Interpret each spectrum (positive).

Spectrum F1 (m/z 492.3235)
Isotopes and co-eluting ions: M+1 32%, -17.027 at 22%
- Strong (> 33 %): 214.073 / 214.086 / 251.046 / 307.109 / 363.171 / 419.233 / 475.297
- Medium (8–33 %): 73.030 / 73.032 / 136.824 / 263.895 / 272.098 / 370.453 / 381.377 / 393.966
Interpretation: The ion is C28H47NO4P+. This scan alone may not settle the call. It comes off at 5.1 min. Collision energy 35.

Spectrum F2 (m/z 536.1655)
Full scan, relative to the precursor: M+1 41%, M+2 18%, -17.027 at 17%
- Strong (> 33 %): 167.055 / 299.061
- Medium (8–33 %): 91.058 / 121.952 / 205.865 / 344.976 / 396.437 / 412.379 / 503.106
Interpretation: Reads as siloxane background ion. It comes off at 5.1 min. Collision energy 35.

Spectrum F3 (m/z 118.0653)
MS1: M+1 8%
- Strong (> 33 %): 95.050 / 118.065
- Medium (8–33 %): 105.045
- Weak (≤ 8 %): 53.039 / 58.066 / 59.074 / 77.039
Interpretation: Best ion formula, uncertain: C8H8N+. It comes off at 5.1 min. Collision energy 35.

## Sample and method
Mass spectrometer: Q Exactive
Run details: run type: blank; method: HILIC positive mode DDA
Study: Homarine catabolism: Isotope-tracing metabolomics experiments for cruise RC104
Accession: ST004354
